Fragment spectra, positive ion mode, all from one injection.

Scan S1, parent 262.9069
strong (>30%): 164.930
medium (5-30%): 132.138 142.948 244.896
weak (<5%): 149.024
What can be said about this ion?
Likely inorganic or metal-containing ion. It comes off at 4.7 min. Energy setting: 22.5.

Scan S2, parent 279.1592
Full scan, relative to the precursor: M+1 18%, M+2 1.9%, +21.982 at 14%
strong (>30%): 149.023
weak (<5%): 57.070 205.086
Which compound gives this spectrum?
Likely formula C16H22O4 ([M+H]+, ion C16H23O4+). Class: Benzene and substituted derivatives. It comes off at 4.6 min. Energy setting: 22.5.
Assigned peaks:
  m/z 57.070 C4H9+
  m/z 149.023 C8H5O3+
Structure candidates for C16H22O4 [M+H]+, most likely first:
  0.33 Dibutyl phthalate, CCCCOC(=O)c1ccccc1C(=O)OCCCC
  0.10 Octyl hydrogen phthalate, CCCCCCCCOC(=O)c1ccccc1C(=O)O
  0.07 Butyl isobutyl phthalate, CCCCOC(=O)c1ccccc1C(=O)OCC(C)C
  0.06 Diisobutyl phthalate, CC(C)COC(=O)c1ccccc1C(=O)OCC(C)C
  0.44 none of these

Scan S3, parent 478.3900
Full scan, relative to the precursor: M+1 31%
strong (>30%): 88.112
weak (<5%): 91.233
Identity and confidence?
The ion is C29H52NO4+. It comes off at 4.8 min. Energy setting: 22.5.
Assigned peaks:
  m/z 88.112 C5H14N+

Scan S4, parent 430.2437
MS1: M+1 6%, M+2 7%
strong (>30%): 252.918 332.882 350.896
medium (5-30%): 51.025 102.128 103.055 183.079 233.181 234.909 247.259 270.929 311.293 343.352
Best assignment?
Fragments with one fitting formula: 103.055 C8H7+, 102.128 C6H16N+. No confident formula. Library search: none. It comes off at 4.6 min. Energy setting: 22.5.

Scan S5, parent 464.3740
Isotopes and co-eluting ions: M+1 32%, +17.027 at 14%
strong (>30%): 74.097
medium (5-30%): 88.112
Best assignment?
Ion formula probably C28H50NO4+. It comes off at 4.6 min. Energy setting: 22.5.
Assigned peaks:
  m/z 74.097 C4H12N+
  m/z 88.112 C5H14N+

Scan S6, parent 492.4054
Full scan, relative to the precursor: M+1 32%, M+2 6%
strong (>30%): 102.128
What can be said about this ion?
Ion formula probably C30H54NO4+. It comes off at 4.6 min. Energy setting: 22.5.
Assigned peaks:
  m/z 102.128 C6H16N+

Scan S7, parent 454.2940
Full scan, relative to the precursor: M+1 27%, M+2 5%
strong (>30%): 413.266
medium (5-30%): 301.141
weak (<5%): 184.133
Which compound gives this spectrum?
Ion formula probably C26H41NNaO4+. This ion alone may not settle the call. It comes off at 4.6 min. Energy setting: 22.5.
Assigned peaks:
  m/z 301.141 C16H22NaO4+
  m/z 413.266 C24H38NaO4+

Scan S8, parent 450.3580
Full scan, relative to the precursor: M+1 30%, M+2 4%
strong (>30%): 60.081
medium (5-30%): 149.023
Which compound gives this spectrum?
Ion formula probably C27H48NO4+. It comes off at 4.6 min. Energy setting: 22.5.
Assigned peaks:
  m/z 60.081 C3H10N+
  m/z 149.023 C8H5O3+

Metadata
Source: Homo sapiens
Mass spectrometer: Thermo Q Exactive Orbitrap
Study design: Monophasic lipid extraction was characterised in HepG2 cancer cells. Cells were treated with a desaturase inhibitor for 24 h and compared with untreated controls to see changes in lipid families.
Time: 24 h
Treatment: desaturase inhibitor
Material: HepG2 cells
Method: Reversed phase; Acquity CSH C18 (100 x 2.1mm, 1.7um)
Strain: HepG2
Title: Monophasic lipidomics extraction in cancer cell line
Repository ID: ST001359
